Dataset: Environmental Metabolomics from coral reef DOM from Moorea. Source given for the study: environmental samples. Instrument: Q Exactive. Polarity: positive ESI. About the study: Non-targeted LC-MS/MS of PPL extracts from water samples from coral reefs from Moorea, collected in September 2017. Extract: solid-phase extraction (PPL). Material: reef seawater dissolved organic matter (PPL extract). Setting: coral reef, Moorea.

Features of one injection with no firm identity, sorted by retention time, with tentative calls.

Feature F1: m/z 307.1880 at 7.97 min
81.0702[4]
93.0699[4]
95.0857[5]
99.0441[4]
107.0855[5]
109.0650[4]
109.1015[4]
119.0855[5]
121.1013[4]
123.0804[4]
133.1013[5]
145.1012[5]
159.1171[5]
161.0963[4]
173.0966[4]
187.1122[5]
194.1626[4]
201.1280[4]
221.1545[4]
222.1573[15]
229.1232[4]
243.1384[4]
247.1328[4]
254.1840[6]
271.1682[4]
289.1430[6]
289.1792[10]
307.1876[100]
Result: Tentative composition C16H28NaO4+. This spectrum alone may not be enough to confirm it. Estimated probability 0.65.
Peaks: m/z 307.1876 C16H28NaO4+ precursor; m/z 221.1545 C14H21O2+; m/z 201.1280 C14H17O+; m/z 187.1122 C13H15O+; m/z 161.0963 C11H13O+; m/z 159.1171 C12H15+; m/z 145.1012 C11H13+; m/z 133.1013 C10H13+; m/z 123.0804 C8H11O+; m/z 121.1013 C9H13+; m/z 119.0855 C9H11+; m/z 109.1015 C8H13+; m/z 109.0650 C7H9O+; m/z 107.0855 C8H11+; m/z 99.0441 C5H7O2+; m/z 95.0857 C7H11+; m/z 93.0699 C7H9+; m/z 81.0702 C6H9+

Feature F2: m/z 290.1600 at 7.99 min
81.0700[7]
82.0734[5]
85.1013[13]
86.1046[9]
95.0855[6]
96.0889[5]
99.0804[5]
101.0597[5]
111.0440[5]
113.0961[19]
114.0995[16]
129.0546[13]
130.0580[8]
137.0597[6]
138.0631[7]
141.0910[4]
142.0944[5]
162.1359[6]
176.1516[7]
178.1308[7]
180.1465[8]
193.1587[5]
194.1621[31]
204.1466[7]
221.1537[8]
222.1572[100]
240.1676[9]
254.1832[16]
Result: Ion formula C13H24NO6+; adduct and structure open. A better scan would help confirm this. Much of the strong signal is not assigned to this ion.

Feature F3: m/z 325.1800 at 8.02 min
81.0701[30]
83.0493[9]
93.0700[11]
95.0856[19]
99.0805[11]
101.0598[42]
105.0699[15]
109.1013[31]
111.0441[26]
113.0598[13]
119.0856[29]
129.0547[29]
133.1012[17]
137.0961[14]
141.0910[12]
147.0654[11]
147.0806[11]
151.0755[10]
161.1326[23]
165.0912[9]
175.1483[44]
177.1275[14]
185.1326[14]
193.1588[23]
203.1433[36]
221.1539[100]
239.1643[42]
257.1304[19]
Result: Tentative composition C21H25O3+. A better scan would help confirm this. Estimated probability 0.86.
Peaks: m/z 221.1539 C14H21O2+; m/z 203.1433 C14H19O+; m/z 193.1588 C13H21O+; m/z 185.1326 C14H17+; m/z 177.1275 C12H17O+; m/z 175.1483 C13H19+; m/z 165.0912 C10H13O2+; m/z 161.1326 C12H17+; m/z 151.0755 C9H11O2+; m/z 147.0806 C10H11O+; m/z 141.0910 C8H13O2+; m/z 137.0961 C9H13O+; m/z 133.1012 C10H13+; m/z 129.0547 C6H9O3+; m/z 119.0856 C9H11+; m/z 113.0598 C6H9O2+; m/z 111.0441 C6H7O2+; m/z 109.1013 C8H13+; m/z 105.0699 C8H9+; m/z 101.0598 C5H9O2+; m/z 99.0805 C6H11O+; m/z 95.0856 C7H11+; m/z 93.0700 C7H9+; m/z 83.0493 C5H7O+; m/z 81.0701 C6H9+

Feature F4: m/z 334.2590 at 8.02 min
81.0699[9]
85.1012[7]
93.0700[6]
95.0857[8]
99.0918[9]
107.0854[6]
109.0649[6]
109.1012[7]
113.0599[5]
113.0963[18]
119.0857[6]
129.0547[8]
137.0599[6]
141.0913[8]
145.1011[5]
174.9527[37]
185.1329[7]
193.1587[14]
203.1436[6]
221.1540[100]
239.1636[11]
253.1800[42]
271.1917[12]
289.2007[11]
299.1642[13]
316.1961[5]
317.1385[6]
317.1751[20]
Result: C17H36NO5+; most likely C17H32O5 as [M+NH4]+. No structure assigned. Estimated probability 0.89.
Peaks: m/z 289.2007 C15H29O5+; m/z 253.1800 C15H25O3+; m/z 239.1636 C14H23O3+; m/z 221.1540 C14H21O2+; m/z 203.1436 C14H19O+; m/z 145.1011 C11H13+; m/z 141.0913 C8H13O2+; m/z 137.0599 C8H9O2+; m/z 129.0547 C6H9O3+; m/z 119.0857 C9H11+; m/z 113.0963 C7H13O+; m/z 113.0599 C6H9O2+; m/z 109.1012 C8H13+; m/z 109.0649 C7H9O+; m/z 107.0854 C8H11+; m/z 95.0857 C7H11+; m/z 93.0700 C7H9+; m/z 85.1012 C6H13+; m/z 81.0699 C6H9+

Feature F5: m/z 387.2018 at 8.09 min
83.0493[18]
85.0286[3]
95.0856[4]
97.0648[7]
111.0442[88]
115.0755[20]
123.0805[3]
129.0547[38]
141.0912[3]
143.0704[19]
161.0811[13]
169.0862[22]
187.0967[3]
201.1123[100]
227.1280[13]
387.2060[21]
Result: Tentative composition C19H31O8+. Estimated probability 0.85.
Peaks: m/z 387.2060 C19H31O8+ precursor; m/z 227.1280 C12H19O4+; m/z 201.1123 C10H17O4+; m/z 169.0862 C9H13O3+; m/z 161.0811 C7H13O4+; m/z 143.0704 C7H11O3+; m/z 129.0547 C6H9O3+; m/z 115.0755 C6H11O2+; m/z 111.0442 C6H7O2+; m/z 97.0648 C6H9O+; m/z 83.0493 C5H7O+

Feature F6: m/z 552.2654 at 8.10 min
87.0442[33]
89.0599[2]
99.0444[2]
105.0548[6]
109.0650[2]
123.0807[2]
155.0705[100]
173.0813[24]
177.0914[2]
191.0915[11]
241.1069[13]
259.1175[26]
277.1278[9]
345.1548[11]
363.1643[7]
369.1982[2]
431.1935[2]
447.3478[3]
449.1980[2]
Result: [M+NH4]+ of C24H38O13, probably CC(O)CC(=O)OC(C)CC(=O)OC(C)CC(=O)OC(C)CC(=O)OC(C)CC(=O)OC(C)CC(=O)O. Likely class: Carboxylic acids and derivatives. Estimated probability 0.76.
Peaks: m/z 363.1643 C16H27O9+; m/z 345.1548 C16H25O8+; m/z 277.1278 C12H21O7+; m/z 259.1175 C12H19O6+; m/z 241.1069 C12H17O5+; m/z 191.0915 C8H15O5+; m/z 173.0813 C8H13O4+; m/z 155.0705 C8H11O3+; m/z 105.0548 C4H9O3+; m/z 87.0442 C4H7O2+
Possible structures for C24H38O13 [M+NH4]+ (probability): CC(O)CC(=O)OC(C)CC(=O)OC(C)CC(=O)OC(C)CC(=O)OC(C)CC(=O)OC(C)CC(=O)O (0.76); not listed (0.24)

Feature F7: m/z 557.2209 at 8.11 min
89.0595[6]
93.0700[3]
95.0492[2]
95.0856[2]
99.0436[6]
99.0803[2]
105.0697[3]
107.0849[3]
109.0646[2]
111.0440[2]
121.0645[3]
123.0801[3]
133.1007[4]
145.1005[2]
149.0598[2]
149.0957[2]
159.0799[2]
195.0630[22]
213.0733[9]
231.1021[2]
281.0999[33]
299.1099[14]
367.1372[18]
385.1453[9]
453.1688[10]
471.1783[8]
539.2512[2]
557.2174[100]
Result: Fragments with one fitting formula: 133.1007 C10H13+, 121.0645 C8H9O+, 111.0440 C6H7O2+, 109.0646 C7H9O+, 105.0697 C8H9+, 99.0803 C6H11O+, 95.0856 C7H11+, 95.0492 C6H7O+, 93.0700 C7H9+, 89.0595 C4H9O2+. Often a marker: 89.0595 (polyethylene glycol unit); isomers are possible. No formula scored well. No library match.

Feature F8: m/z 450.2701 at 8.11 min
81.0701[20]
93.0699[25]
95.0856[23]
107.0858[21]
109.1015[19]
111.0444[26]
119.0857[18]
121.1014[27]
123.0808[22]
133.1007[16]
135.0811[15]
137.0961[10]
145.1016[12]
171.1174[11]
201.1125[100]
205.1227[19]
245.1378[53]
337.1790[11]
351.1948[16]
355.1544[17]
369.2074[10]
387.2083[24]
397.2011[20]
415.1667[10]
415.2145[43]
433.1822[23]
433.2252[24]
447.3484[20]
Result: Tentative composition C21H40NO9+. Estimated probability 0.68.
Peaks: m/z 245.1378 C12H21O5+; m/z 205.1227 C13H17O2+; m/z 201.1125 C10H17O4+; m/z 171.1174 C13H15+; m/z 145.1016 C11H13+; m/z 137.0961 C9H13O+; m/z 135.0811 C9H11O+; m/z 133.1007 C10H13+; m/z 123.0808 C8H11O+; m/z 121.1014 C9H13+; m/z 119.0857 C9H11+; m/z 111.0444 C6H7O2+; m/z 109.1015 C8H13+; m/z 107.0858 C8H11+; m/z 95.0856 C7H11+; m/z 93.0699 C7H9+; m/z 81.0701 C6H9+

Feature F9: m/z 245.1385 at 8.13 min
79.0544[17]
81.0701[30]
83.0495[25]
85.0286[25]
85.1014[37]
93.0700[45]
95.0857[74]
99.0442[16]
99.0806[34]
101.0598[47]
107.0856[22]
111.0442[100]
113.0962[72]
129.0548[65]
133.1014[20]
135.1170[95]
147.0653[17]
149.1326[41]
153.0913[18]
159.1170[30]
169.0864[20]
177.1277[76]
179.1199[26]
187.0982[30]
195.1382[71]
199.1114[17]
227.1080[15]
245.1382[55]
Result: Tentative composition C12H21O5+. Estimated probability 0.90.
Peaks: m/z 245.1382 C12H21O5+ precursor; m/z 169.0864 C9H13O3+; m/z 153.0913 C9H13O2+; m/z 149.1326 C11H17+; m/z 147.0653 C6H11O4+; m/z 135.1170 C10H15+; m/z 133.1014 C10H13+; m/z 129.0548 C6H9O3+; m/z 113.0962 C7H13O+; m/z 111.0442 C6H7O2+; m/z 107.0856 C8H11+; m/z 101.0598 C5H9O2+; m/z 99.0806 C6H11O+; m/z 99.0442 C5H7O2+; m/z 95.0857 C7H11+; m/z 93.0700 C7H9+; m/z 85.1014 C6H13+; m/z 85.0286 C4H5O2+; m/z 83.0495 C5H7O+; m/z 81.0701 C6H9+; m/z 79.0544 C6H7+

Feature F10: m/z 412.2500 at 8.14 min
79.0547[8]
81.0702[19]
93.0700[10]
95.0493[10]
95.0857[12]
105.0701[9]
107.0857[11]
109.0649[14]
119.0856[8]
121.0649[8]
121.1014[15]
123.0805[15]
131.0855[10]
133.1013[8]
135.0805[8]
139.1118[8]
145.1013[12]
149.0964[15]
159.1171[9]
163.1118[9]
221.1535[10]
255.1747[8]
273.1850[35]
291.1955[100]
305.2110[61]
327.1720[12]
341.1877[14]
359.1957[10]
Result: Fragments with one fitting formula: 163.1118 C11H15O+, 159.1171 C12H15+, 149.0964 C10H13O+, 145.1013 C11H13+, 139.1118 C9H15O+, 135.0805 C9H11O+, 133.1013 C10H13+, 131.0855 C10H11+, 123.0805 C8H11O+, 121.1014 C9H13+, 121.0649 C8H9O+, 119.0856 C9H11+, 109.0649 C7H9O+, 107.0857 C8H11+, 105.0701 C8H9+, 95.0857 C7H11+, 95.0493 C6H7O+, 93.0700 C7H9+, 81.0702 C6H9+, 79.0547 C6H7+. Ranked ion formulas (unconfirmed): C25H34NO4+ 0.13. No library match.

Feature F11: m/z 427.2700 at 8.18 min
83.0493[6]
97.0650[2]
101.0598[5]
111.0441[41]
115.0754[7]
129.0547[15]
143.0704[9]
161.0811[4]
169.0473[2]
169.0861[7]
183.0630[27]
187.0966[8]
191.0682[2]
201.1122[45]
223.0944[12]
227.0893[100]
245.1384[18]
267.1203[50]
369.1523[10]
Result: Fragments with one fitting formula: 143.0704 C7H11O3+, 129.0547 C6H9O3+, 115.0754 C6H11O2+, 111.0441 C6H7O2+, 101.0598 C5H9O2+, 83.0493 C5H7O+. No formula scored well. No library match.

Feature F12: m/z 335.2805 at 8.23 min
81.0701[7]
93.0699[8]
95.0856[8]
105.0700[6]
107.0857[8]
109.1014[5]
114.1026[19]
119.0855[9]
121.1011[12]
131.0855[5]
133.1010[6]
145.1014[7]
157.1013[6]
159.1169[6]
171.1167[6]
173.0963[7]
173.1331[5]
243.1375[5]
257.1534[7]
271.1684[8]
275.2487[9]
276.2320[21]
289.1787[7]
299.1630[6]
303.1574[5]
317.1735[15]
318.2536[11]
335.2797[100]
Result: Tentative composition C19H35N4O+. Estimated probability 0.53.
Peaks: m/z 335.2797 C19H35N4O+ precursor; m/z 318.2536 C19H32N3O+; m/z 276.2320 C18H30NO+; m/z 275.2487 C18H31N2+; m/z 173.1331 C13H17+; m/z 173.0963 C12H13O+; m/z 171.1167 C13H15+; m/z 159.1169 C12H15+; m/z 157.1013 C12H13+; m/z 145.1014 C11H13+; m/z 133.1010 C10H13+; m/z 131.0855 C10H11+; m/z 121.1011 C9H13+; m/z 119.0855 C9H11+; m/z 114.1026 C5H12N3+; m/z 109.1014 C8H13+; m/z 107.0857 C8H11+; m/z 105.0700 C8H9+; m/z 95.0856 C7H11+; m/z 93.0699 C7H9+; m/z 81.0701 C6H9+

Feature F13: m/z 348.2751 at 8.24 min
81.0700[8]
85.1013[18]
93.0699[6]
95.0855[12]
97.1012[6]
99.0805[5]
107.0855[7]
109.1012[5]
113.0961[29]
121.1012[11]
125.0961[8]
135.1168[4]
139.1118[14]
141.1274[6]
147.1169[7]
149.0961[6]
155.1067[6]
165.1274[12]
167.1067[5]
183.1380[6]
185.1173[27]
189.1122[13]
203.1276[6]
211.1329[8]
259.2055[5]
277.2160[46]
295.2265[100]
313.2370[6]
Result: Tentatively the lipid FA 18:1;O3 (C18H34O5, [M+NH4]+). Estimated probability 0.58.
Peaks: m/z 313.2370 C18H33O4+; m/z 295.2265 C18H31O3+; m/z 277.2160 C18H29O2+; m/z 259.2055 C18H27O+; m/z 203.1276 C10H19O4+; m/z 189.1122 C9H17O4+; m/z 185.1173 C10H17O3+; m/z 183.1380 C11H19O2+; m/z 167.1067 C10H15O2+; m/z 165.1274 C11H17O+; m/z 155.1067 C9H15O2+; m/z 149.0961 C10H13O+; m/z 147.1169 C11H15+; m/z 141.1274 C9H17O+; m/z 139.1118 C9H15O+; m/z 135.1168 C10H15+; m/z 125.0961 C8H13O+; m/z 121.1012 C9H13+; m/z 113.0961 C7H13O+; m/z 109.1012 C8H13+; m/z 107.0855 C8H11+; m/z 99.0805 C6H11O+; m/z 97.1012 C7H13+; m/z 95.0855 C7H11+; m/z 93.0699 C7H9+; m/z 85.1013 C6H13+; m/z 81.0700 C6H9+

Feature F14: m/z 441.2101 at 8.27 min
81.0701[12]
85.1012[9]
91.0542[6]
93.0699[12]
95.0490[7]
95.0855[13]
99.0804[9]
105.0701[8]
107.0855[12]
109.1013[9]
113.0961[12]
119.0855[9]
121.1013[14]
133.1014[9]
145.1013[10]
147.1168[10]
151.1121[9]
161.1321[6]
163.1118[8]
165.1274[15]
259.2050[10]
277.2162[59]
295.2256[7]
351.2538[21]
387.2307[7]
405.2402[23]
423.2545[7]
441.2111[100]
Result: Fragments with one fitting formula: 165.1274 C11H17O+, 163.1118 C11H15O+, 161.1321 C12H17+, 151.1121 C10H15O+, 147.1168 C11H15+, 145.1013 C11H13+, 133.1014 C10H13+, 121.1013 C9H13+, 119.0855 C9H11+, 113.0961 C7H13O+, 109.1013 C8H13+, 107.0855 C8H11+, 105.0701 C8H9+, 99.0804 C6H11O+, 95.0855 C7H11+, 95.0490 C6H7O+, 93.0699 C7H9+, 91.0542 C7H7+, 85.1012 C6H13+, 81.0701 C6H9+. No formula scored well. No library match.

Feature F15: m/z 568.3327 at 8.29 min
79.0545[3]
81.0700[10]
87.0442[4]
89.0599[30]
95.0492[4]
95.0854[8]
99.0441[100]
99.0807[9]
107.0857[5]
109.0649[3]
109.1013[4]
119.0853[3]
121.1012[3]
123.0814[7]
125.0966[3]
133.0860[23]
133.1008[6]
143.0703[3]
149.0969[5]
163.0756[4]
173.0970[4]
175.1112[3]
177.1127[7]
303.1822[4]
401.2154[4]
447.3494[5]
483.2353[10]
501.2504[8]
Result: C26H50NO12+; most likely C26H46O12 as [M+NH4]+. No structure assigned. Estimated probability 0.75.
Peaks: m/z 177.1127 C8H17O4+; m/z 149.0969 C10H13O+; m/z 133.1008 C10H13+; m/z 133.0860 C6H13O3+; m/z 123.0814 C8H11O+; m/z 107.0857 C8H11+; m/z 99.0807 C6H11O+; m/z 99.0441 C5H7O2+; m/z 95.0854 C7H11+; m/z 95.0492 C6H7O+; m/z 89.0599 C4H9O2+; m/z 81.0700 C6H9+

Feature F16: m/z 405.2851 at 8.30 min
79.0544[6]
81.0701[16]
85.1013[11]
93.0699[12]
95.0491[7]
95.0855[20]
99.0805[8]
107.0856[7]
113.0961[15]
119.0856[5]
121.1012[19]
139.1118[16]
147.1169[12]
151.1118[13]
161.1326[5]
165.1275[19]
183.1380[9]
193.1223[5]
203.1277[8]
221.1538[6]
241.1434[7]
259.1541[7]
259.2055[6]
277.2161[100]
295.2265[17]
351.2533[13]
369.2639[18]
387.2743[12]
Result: Tentatively the lipid MG 18:1;O3 (C21H40O7, [M+H]+). Estimated probability 0.54.
Peaks: m/z 387.2743 C21H39O6+; m/z 369.2639 C21H37O5+; m/z 351.2533 C21H35O4+; m/z 295.2265 C18H31O3+; m/z 277.2161 C18H29O2+; m/z 259.2055 C18H27O+; m/z 259.1541 C13H23O5+; m/z 221.1538 C14H21O2+; m/z 203.1277 C10H19O4+; m/z 193.1223 C12H17O2+; m/z 183.1380 C11H19O2+; m/z 165.1275 C11H17O+; m/z 161.1326 C12H17+; m/z 151.1118 C10H15O+; m/z 147.1169 C11H15+; m/z 139.1118 C9H15O+; m/z 121.1012 C9H13+; m/z 119.0856 C9H11+; m/z 113.0961 C7H13O+; m/z 107.0856 C8H11+; m/z 99.0805 C6H11O+; m/z 95.0855 C7H11+; m/z 95.0491 C6H7O+; m/z 93.0699 C7H9+; m/z 85.1013 C6H13+; m/z 81.0701 C6H9+; m/z 79.0544 C6H7+

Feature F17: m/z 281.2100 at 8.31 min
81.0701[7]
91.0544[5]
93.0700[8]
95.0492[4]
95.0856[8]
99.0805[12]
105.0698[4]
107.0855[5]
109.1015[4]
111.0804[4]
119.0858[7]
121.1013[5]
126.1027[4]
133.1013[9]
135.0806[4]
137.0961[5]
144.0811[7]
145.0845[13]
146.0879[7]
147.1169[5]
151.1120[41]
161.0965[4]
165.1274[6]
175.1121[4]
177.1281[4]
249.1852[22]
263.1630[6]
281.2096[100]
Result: Fragments with one fitting formula: 165.1274 C11H17O+, 151.1120 C10H15O+, 147.1169 C11H15+, 137.0961 C9H13O+, 135.0806 C9H11O+, 133.1013 C10H13+, 126.1027 C6H12N3+, 121.1013 C9H13+, 119.0858 C9H11+, 111.0804 C7H11O+, 109.1015 C8H13+, 107.0855 C8H11+, 105.0698 C8H9+, 99.0805 C6H11O+, 95.0856 C7H11+, 95.0492 C6H7O+, 93.0700 C7H9+, 91.0544 C7H7+, 81.0701 C6H9+. No formula scored well. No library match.

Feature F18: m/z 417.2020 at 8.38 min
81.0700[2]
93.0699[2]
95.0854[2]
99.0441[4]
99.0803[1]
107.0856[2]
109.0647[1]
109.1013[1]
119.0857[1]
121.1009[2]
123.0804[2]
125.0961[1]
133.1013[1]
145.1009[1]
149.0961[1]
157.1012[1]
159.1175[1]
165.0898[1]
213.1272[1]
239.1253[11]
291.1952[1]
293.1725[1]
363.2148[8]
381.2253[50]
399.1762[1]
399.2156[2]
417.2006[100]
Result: Mass differences fit HCl to 381.2253. Fragments with one fitting formula: 99.0441 C5H7O2+. No formula scored well. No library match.

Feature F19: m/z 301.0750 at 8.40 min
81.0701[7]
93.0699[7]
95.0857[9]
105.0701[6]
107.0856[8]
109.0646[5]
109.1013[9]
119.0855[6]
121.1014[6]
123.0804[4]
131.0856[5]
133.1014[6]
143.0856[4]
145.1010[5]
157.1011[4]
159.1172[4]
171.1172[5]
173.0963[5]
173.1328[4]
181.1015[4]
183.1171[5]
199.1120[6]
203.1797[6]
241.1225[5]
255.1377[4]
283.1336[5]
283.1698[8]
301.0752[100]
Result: Tentative composition C18H15NaOP+. This ion alone may not settle the call.
